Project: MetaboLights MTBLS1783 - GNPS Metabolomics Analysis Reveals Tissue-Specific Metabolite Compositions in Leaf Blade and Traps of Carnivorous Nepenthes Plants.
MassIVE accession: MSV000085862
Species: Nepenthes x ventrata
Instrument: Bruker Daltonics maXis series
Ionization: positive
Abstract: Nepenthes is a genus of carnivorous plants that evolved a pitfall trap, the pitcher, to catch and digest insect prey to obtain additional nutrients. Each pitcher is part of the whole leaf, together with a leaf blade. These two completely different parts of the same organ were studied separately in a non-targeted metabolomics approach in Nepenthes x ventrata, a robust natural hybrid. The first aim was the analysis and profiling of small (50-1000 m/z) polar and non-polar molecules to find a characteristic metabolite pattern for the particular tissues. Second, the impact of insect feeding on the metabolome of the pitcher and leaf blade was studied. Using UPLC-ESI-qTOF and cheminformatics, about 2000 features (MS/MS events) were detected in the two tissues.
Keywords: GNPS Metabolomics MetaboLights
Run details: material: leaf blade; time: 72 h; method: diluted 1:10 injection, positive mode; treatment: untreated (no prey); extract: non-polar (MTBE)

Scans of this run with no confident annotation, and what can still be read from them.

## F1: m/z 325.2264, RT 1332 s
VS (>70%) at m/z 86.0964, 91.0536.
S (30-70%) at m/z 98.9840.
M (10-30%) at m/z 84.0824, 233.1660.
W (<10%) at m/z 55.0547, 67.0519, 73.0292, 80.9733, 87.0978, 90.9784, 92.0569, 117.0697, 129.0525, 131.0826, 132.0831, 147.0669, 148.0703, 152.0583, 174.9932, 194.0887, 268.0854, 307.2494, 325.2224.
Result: [M]+ of C21H29N2O, probably Denatonium, CC[N+](CC)(CC(=O)Nc1c(C)cccc1C)Cc1ccccc1. Class: Carboxylic acids and derivatives. Confidence 0.88.
Ranked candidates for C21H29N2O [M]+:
- Denatonium, CC[N+](CC)(CC(=O)Nc1c(C)cccc1C)Cc1ccccc1, p=88%
- other, p=12%
Fragment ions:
- 55.0547 C4H7+
- 86.0964 C5H12N+
- 91.0536 C7H7+ benzyl/tropylium
- 117.0697 C9H9+
- 233.1660 C14H21N2O+

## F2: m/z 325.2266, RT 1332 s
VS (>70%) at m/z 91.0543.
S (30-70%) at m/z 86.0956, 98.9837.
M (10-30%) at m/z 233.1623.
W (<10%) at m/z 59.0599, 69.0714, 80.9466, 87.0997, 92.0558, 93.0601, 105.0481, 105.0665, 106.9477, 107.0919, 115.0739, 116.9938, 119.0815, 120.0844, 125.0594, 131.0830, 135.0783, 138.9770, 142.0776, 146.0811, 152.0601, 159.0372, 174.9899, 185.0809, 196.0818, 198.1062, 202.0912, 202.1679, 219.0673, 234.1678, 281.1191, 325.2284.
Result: [M]+ of C21H29N2O, probably Denatonium, CC[N+](CC)(CC(=O)Nc1c(C)cccc1C)Cc1ccccc1. Class: Carboxylic acids and derivatives. This scan alone may not settle the call. Confidence 0.81.
Ranked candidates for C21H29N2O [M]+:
- Denatonium, CC[N+](CC)(CC(=O)Nc1c(C)cccc1C)Cc1ccccc1, p=81%
- other, p=19%
Fragment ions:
- 59.0599 C2H7N2+
- 86.0956 C5H12N+
- 91.0543 C7H7+ benzyl/tropylium
- 325.2284 precursor

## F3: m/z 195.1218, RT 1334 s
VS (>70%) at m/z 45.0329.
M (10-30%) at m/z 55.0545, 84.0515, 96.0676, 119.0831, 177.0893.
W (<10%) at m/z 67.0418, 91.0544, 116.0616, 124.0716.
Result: Ion C8H19O5+, likely [M+H]+ of C8H18O5; structure open. This scan alone may not settle the call. Confidence 0.72.
Fragment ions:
- 45.0329 C2H5O+
- 55.0545 C4H7+
- 91.0544 C7H7+
